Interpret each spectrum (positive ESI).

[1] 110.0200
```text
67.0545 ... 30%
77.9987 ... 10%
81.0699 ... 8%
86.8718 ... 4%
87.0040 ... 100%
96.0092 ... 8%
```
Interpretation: Probably not a sample metabolite as such: magnesium adduct ion, MgC2H4N3O+. A better scan would help confirm this. Elutes at 170 s.

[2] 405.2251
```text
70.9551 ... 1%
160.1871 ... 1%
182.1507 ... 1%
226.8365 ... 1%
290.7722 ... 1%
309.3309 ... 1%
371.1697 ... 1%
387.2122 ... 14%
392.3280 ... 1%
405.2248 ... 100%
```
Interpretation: Tentative composition C21H34NaO6+. Elutes at 154 s.

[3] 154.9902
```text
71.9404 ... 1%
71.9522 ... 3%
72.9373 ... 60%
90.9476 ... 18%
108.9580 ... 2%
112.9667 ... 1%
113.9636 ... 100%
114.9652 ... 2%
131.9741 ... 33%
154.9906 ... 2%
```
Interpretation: Likely inorganic or metal-containing ion. Elutes at 169 s.

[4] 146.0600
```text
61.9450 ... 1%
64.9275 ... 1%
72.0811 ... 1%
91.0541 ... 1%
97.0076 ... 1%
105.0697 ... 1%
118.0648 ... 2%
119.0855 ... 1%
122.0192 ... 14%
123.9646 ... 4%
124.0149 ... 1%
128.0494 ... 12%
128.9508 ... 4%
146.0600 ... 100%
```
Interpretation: Composition C9H8NO+; not identified further. Elutes at 147 s.

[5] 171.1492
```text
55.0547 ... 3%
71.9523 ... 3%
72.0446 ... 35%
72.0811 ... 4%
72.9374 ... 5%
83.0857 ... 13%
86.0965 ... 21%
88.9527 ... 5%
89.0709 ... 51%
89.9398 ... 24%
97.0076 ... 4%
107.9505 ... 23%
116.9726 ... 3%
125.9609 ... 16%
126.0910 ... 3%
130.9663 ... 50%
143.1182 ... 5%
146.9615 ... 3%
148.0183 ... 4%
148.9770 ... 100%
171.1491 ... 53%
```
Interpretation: Tentative composition C9H19N2O+. Much of the strong signal is not assigned to this ion. Elutes at 162 s.

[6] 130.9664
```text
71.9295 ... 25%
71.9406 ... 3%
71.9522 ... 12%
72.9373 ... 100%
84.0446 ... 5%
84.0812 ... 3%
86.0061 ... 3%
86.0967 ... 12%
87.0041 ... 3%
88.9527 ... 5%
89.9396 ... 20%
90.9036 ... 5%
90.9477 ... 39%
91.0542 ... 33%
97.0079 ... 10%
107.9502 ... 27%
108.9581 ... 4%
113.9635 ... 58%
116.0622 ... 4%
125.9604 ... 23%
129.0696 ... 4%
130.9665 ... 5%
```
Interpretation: Likely inorganic or metal-containing ion. Elutes at 167 s.

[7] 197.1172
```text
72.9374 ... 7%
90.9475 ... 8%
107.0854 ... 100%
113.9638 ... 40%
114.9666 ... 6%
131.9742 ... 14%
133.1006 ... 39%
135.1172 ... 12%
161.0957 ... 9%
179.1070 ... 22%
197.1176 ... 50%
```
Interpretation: Likely Loliolide, CC1(C)CC(O)CC2(C)OC(=O)C=C12 (C11H16O3, [M+H]+). Class: Benzofurans. Elutes at 156 s.
Chance of each structure for C11H16O3 [M+H]+: Loliolide, CC1(C)CC(O)CC2(C)OC(=O)C=C12, p=0.89; other, p=0.11
Assigned peaks: m/z 197.1176 C11H17O3+ (precursor); m/z 179.1070 C11H15O2+ (H2O lost); m/z 161.0957 C11H13O+ (2 H2O lost); m/z 135.1172 C10H15+ (CH2O3 lost); m/z 133.1006 C10H13+ (CH2O2 + H2O lost); m/z 107.0854 C8H11+ (C3H6O3 lost)

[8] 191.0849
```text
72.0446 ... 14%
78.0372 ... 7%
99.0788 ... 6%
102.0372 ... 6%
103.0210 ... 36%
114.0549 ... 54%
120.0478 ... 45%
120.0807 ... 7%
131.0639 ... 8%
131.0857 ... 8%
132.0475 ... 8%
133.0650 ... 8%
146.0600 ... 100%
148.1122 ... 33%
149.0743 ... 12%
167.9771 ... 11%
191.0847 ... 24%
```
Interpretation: C7H15N2O2S+; most likely C7H14N2O2S as [M+H]+. No structure assigned. Elutes at 147 s.
Chance of each structure for C7H14N2O2S [M+H]+: S-[2-(3-aminopropanoylamino)ethyl] ethanethioate, CC(=O)SCCNC(=O)CCN, p=0.24; 3-acetamido-N-(2-sulfanylethyl)propanamide, CC(=O)NCCC(=O)NCCS, p=0.05; CC(=O)NCCC(=O)SCCN (in silico), p=0.04; other, p=0.67
Assigned peaks: m/z 191.0847 C7H15N2O2S+ (precursor); m/z 149.0743 C5H13N2OS+ (C2H2O lost); m/z 132.0475 C5H10NOS+ (C2H5NO lost); m/z 131.0639 C5H11N2S+ (C2H4O2 lost); m/z 120.0478 C4H10NOS+ (C3H5NO lost); m/z 114.0549 C5H8NO2+ (C2H7NS lost); m/z 103.0210 C4H7OS+ (C3H8N2O lost); m/z 102.0372 C4H8NS+ (C3H7NO2 lost); m/z 78.0372 C2H8NS+; m/z 72.0446 C3H6NO+

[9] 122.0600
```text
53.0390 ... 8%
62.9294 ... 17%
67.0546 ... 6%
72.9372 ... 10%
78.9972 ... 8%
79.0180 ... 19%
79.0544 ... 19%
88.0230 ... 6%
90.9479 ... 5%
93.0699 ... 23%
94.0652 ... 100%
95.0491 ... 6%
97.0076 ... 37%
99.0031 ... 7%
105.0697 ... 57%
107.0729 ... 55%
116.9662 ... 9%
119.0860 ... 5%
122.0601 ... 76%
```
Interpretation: Composition C7H8NO+; not identified further. Elutes at 152 s.

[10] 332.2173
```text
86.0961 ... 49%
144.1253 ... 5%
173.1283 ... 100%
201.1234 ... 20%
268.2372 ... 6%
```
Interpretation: [M+H]+ of C15H29N3O5; a weak lead is Ser-Ile-Leu, CCC(C)C(NC(=O)C(N)CO)C(=O)NC(CC(C)C)C(=O)O or something close to it. Class: Carboxylic acids and derivatives. Elutes at 165 s.
Chance of each structure for C15H29N3O5 [M+H]+: Ser-Ile-Ile, CCC(C)C(NC(=O)C(NC(=O)C(N)CO)C(C)CC)C(=O)O, p=0.16; Ser-Ile-Leu, CCC(C)C(NC(=O)C(N)CO)C(=O)NC(CC(C)C)C(=O)O, p=0.10; Ser-Leu-Leu, CC(C)CC(NC(=O)C(CC(C)C)NC(=O)C(N)CO)C(=O)O, p=0.04; Ser-Leu-Ile, CCC(C)C(NC(=O)C(CC(C)C)NC(=O)C(N)CO)C(=O)O, p=0.04; other, p=0.66
Assigned peaks: m/z 201.1234 C9H17N2O3+; m/z 173.1283 C8H17N2O2+; m/z 86.0961 C5H12N+

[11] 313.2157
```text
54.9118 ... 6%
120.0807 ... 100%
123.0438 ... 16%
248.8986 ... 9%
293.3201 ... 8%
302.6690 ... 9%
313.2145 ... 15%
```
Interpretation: By mass alone: 123.0438 C7H7O2+, 120.0807 C8H10N+. Elutes at 173 s.

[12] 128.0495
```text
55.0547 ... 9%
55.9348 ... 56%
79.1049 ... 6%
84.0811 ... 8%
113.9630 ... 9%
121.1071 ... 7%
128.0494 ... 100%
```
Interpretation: Tentative composition C9H6N+. This ion alone may not settle the call. Elutes at 157 s.

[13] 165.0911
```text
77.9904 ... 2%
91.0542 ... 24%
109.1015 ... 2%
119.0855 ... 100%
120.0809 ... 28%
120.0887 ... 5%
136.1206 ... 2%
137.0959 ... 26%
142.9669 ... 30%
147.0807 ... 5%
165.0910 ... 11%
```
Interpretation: Neutral losses: CO to 137.0959, CH2O2 to 119.0855. By mass alone: 137.0959 C9H13O+, 120.0809 C8H10N+, 119.0855 C9H11+, 91.0542 C7H7+. Elutes at 164 s.

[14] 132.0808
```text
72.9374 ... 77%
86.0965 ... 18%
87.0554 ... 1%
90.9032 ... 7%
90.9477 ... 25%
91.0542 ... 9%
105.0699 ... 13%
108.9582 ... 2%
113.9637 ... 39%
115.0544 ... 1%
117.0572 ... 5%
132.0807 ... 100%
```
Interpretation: Tentative composition C9H10N+. Much of the strong signal is not assigned to this ion. Elutes at 159 s.

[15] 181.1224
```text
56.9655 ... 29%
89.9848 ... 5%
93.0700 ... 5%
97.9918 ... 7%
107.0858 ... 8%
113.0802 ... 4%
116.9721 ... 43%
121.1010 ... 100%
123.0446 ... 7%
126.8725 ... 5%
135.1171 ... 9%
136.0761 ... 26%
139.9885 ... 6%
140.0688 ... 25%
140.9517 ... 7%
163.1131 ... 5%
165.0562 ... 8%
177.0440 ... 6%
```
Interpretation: C11H17O2+; most likely C11H16O2 as [M+H]+. No structure assigned. Much of the strong signal is not assigned to this ion. Elutes at 154 s.

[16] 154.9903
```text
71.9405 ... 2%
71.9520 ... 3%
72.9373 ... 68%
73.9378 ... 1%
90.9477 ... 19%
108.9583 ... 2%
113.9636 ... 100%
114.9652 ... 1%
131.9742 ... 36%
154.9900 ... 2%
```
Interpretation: Likely inorganic or metal-containing ion. Elutes at 147 s.

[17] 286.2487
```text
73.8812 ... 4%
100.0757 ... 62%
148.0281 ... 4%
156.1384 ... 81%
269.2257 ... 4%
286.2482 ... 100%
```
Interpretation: C15H32N3O2+; most likely C15H31N3O2 as [M+H]+. No structure assigned. Elutes at 146 s.
Chance of each structure for C15H31N3O2 [M+H]+: CC(C)(CN1CCOCC1)CN1CCOC(CCN)C1, p=0.12; other, p=0.88
Assigned peaks: m/z 286.2482 C15H32N3O2+ (precursor); m/z 156.1384 C9H18NO+; m/z 100.0757 C5H10NO+

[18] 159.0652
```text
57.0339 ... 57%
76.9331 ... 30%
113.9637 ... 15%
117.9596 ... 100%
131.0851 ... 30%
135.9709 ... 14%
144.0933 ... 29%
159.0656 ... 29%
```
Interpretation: Tentative composition C7H11O4+. A better scan would help confirm this. Elutes at 178 s.

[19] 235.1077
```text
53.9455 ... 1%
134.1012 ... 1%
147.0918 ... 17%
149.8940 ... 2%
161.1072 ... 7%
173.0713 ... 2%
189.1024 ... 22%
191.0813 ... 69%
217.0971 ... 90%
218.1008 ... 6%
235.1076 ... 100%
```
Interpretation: [M+H]+ of C12H14N2O3; best candidate, uncertain: 4-(2-hydroxyethyl)-6,7-dimethyl-1H-quinoxaline-2,3-dione, Cc1cc2[nH]c(=O)c(=O)n(CCO)c2cc1C. Elutes at 172 s.
Chance of each structure for C12H14N2O3 [M+H]+: 4-(2-hydroxyethyl)-6,7-dimethyl-1H-quinoxaline-2,3-dione, Cc1cc2[nH]c(=O)c(=O)n(CCO)c2cc1C, p=0.56; other, p=0.44
Assigned peaks: m/z 235.1076 C12H15N2O3+ (precursor); m/z 217.0971 C12H13N2O2+ (H2O lost); m/z 191.0813 C10H11N2O2+ (C2H4O lost); m/z 189.1024 C11H13N2O+ (CH2O2 lost); m/z 161.1072 C10H13N2+ (C2H2O3 lost); m/z 147.0918 C9H11N2+ (C3H4O3 lost)

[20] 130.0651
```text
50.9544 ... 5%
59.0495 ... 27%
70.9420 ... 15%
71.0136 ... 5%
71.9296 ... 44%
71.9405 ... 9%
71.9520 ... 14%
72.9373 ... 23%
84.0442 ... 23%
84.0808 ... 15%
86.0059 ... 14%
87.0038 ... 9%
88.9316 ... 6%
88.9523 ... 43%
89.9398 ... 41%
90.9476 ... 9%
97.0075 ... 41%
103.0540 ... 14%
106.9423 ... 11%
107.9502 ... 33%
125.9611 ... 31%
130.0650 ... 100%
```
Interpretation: Composition C9H8N+; not identified further. This ion alone may not settle the call. Much of the strong signal is not assigned to this ion. Elutes at 177 s.

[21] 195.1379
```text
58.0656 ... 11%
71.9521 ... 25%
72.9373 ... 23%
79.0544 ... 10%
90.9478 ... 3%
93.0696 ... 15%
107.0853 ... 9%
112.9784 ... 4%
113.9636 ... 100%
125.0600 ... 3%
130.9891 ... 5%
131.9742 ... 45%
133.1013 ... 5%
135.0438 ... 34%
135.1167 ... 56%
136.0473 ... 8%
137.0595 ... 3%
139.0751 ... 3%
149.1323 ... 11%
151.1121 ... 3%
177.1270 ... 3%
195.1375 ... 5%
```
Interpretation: C12H19O2+; most likely C12H18O2 as [M+H]+. No structure assigned. Much of the strong signal is not assigned to this ion. Elutes at 161 s.

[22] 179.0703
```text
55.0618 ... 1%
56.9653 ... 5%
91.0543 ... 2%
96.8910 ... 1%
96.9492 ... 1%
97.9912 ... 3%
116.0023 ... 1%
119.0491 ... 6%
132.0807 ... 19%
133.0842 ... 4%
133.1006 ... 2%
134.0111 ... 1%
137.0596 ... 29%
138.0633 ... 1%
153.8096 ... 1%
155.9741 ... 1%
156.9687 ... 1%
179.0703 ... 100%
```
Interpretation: C10H11O3+; most likely C10H10O3 as [M+H]+. No structure assigned. Elutes at 159 s.
Assigned peaks: m/z 179.0703 C10H11O3+ (precursor); m/z 137.0596 C8H9O2+ (C2H2O lost); m/z 119.0491 C8H7O+ (C2H4O2 lost); m/z 91.0543 C7H7+ (C3H4O3 lost)

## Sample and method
Species: Rattus
Mass spectrometer: Q Exactive
Preparation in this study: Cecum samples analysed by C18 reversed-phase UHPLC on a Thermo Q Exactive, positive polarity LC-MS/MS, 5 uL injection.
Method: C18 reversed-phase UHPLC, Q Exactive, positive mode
Material: cecum
Study: SEED - Rat Cecum
